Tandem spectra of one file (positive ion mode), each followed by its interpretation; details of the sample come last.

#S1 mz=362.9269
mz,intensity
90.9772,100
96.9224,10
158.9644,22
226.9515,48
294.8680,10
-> Reads as inorganic or metal-containing ion. Estimated probability 0.80. RT 0.8 min.

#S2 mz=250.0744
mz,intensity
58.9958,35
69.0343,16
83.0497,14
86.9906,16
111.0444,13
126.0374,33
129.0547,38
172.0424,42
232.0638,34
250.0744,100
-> Ion formula C9H16NO5S+; adduct and structure open. Class: Carboxylic acids and derivatives. Estimated probability 0.96. RT 1.7 min.
Peak formulas, by exact mass: 250.0744 C9H16NO5S+ precursor; 232.0638 C9H14NO4S+ (loss of H2O); 129.0547 C6H9O3+; 126.0374 C6H8NS+; 111.0444 C6H7O2+; 86.9906 C3H3OS+; 83.0497 C5H7O+; 69.0343 C4H5O+; 58.9958 C2H3S+

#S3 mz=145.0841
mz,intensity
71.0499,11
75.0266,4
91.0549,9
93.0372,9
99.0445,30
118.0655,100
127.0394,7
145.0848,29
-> Unassigned. RT 4.6 min.

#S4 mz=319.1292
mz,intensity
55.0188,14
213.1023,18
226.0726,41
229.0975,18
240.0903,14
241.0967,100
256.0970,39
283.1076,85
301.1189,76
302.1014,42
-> Ion C16H19N2O5+, likely [M+H]+ of C16H18N2O5; structure open. RT 5.2 min.

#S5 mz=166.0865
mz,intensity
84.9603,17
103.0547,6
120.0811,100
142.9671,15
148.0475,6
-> Ion formula C9H12NO2+; adduct and structure open. This scan alone may not settle the call. Estimated probability 0.91. RT 5.3 min.
Peak formulas, by exact mass: 120.0811 C8H10N+ (loss of CH2O2); 103.0547 C8H7+ (loss of CH5NO2)
Ranked candidates for C9H8O2 [M+NH4]+: 26% Cinnamic acid, O=C(O)C=Cc1ccccc1; 74% none of these

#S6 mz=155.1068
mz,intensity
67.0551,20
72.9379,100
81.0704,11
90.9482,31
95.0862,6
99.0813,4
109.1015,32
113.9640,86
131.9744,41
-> Ion C9H15O2+, likely [M+H]+ of C9H14O2; structure open. Much of the strong signal is not assigned to this ion. RT 5.4 min.

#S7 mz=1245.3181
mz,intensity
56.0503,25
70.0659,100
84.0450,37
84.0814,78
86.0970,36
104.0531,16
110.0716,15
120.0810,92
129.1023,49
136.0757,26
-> No confident match or formula. RT 5.9 min.

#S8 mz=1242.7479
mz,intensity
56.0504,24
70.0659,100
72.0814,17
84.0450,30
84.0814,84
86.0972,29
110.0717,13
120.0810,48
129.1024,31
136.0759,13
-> Not annotated. RT 5.9 min.

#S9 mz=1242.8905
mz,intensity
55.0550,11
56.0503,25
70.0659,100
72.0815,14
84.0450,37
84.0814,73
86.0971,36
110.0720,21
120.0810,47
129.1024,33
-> No annotation. RT 5.9 min.

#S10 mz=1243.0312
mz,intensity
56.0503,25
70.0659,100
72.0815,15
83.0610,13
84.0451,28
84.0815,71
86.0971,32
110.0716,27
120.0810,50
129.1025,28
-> No annotation. RT 5.9 min.

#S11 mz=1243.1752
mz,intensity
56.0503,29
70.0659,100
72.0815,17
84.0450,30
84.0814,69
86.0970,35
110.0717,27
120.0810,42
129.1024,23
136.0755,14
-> Unknown. RT 5.9 min.

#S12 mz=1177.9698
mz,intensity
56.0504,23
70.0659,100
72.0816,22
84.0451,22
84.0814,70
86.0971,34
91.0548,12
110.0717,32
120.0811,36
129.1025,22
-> Not annotated. RT 5.9 min.

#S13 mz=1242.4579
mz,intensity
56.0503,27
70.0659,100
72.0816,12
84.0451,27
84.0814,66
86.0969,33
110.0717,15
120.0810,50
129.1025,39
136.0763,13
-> Unknown. RT 5.9 min.

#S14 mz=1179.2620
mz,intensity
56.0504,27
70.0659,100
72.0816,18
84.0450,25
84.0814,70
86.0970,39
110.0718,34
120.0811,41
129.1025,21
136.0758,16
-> Unknown. RT 6.0 min.

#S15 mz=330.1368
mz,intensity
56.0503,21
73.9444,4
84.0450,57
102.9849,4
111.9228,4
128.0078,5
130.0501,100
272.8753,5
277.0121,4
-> Ranked ion formulas (unconfirmed): C15H24NO5S+ 0.80. Top candidate: [M+H]+ of C15H23NO5S. Assuming C15H24NO5S+: assigned ions: 130.0501 C5H8NO3+, 102.9849 C3H3O2S+, 84.0450 C4H6NO+, 56.0503 C3H6N+. RT 6.5 min.

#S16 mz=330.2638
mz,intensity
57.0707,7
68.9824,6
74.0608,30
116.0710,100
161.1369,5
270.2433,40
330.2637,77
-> Ion C18H36NO4+, likely [M+H]+ of C18H35NO4; structure open. Estimated probability 0.82. RT 7.2 min.
Peak formulas, by exact mass: 330.2637 C18H36NO4+ precursor; 270.2433 C16H32NO2+ (loss of C2H4O2); 116.0710 C5H10NO2+; 74.0608 C3H8NO+; 57.0707 C4H9+
Ranked candidates for C18H35NO4 [M+H]+: 20% 3-[2-carboxyethyl(dodecyl)amino]propanoic acid, CCCCCCCCCCCCN(CCC(=O)O)CCC(=O)O; 13% CCCCCCCCCCCCNC(C(=O)O)C(C)OC(C)=O; 67% none of these

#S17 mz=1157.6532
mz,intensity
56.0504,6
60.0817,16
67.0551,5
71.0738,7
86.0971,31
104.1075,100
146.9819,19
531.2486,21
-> Best ion formula, uncertain: C60H100N2NaO14P2+. Estimated probability 0.82. RT 10.1 min.
Peak formulas, by exact mass: 146.9819 C2H5NaO4P+; 104.1075 C5H14NO+; 86.0971 C5H12N+; 67.0551 C5H7+; 60.0817 C3H10N+; 56.0504 C3H6N+

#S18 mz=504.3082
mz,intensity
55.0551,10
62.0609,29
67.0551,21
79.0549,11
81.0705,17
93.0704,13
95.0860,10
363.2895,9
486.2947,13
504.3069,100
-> Losses from the precursor: C2H8NO4P to 363.2895. Ranked ion formulas (unconfirmed): C25H47NO7P+ 0.85; C30H43NNaO4+ 0.09. Top candidate: [M+H]+ of C25H46NO7P. Assuming C25H47NO7P+: fragment formulas: 363.2895 C23H39O3+, 95.0860 C7H11+, 93.0704 C7H9+, 81.0705 C6H9+, 79.0549 C6H7+, 67.0551 C5H7+, 62.0609 C2H8NO+, 55.0551 C4H7+. RT 10.5 min.

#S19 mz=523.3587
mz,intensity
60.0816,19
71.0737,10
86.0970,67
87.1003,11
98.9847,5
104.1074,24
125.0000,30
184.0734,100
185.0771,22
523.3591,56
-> Ion formula C26H53NO7P+; adduct and structure open. Class: Glycerophospholipids. What was isolated is the M+1 isotope of that ion. Estimated probability 0.98. RT 11.0 min.

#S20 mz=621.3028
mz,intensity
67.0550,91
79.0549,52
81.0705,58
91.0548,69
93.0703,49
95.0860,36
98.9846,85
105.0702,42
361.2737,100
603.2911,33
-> No annotation. RT 11.4 min.

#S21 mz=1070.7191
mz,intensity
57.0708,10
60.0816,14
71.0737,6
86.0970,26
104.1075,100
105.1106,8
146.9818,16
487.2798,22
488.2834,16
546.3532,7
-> Ion formula C52H108N2NaO14P2+; adduct and structure open. What was isolated is the M+1 isotope of that ion. Estimated probability 0.97. RT 12.9 min.

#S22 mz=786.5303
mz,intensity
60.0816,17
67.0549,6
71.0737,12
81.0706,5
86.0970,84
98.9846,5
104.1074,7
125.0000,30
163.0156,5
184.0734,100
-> Likely the lipid PC 34:4;O2 (C42H76NO10P, [M+H]+). Estimated probability 0.78. RT 13.5 min.
Peak formulas, by exact mass: 184.0734 C5H15NO4P+; 163.0156 C5H8O4P+; 125.0000 C2H6O4P+; 104.1074 C5H14NO+; 98.9846 H4O4P+; 86.0970 C5H12N+; 81.0706 C6H9+; 67.0549 C5H7+; 60.0816 C3H10N+

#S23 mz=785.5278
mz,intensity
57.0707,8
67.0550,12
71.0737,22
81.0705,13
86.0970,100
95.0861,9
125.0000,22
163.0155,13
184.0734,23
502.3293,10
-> Unknown. RT 13.7 min.

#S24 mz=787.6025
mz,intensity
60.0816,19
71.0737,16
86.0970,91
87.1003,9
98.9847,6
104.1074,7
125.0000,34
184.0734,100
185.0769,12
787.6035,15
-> Ion formula C44H85NO8P+; adduct and structure open. Class: Glycerophospholipids. What was isolated is the M+1 isotope of that ion. Estimated probability 0.98. RT 13.7 min.

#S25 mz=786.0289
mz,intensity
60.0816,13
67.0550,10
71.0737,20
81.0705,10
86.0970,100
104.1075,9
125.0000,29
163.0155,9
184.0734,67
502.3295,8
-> No annotation. RT 13.8 min.

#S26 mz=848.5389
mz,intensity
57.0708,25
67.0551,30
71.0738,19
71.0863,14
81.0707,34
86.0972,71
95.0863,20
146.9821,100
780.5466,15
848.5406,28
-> Unknown. RT 14.5 min.

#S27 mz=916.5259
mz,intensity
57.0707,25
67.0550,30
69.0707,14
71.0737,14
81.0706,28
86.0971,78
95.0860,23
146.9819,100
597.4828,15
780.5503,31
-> Unknown. RT 15.5 min.

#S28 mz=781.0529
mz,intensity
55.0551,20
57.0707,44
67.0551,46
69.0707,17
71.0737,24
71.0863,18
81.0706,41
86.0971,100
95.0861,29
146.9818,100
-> Not annotated. RT 15.5 min.

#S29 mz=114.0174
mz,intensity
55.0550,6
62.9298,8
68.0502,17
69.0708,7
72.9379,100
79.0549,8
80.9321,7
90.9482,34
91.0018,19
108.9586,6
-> Reads as inorganic or metal-containing ion. This scan alone may not settle the call. Estimated probability 0.78. RT 15.7 min.

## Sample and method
Organism or sample type: Mus musculus domesticus
Mass spectrometer: Q Exactive
Material: serum
Title: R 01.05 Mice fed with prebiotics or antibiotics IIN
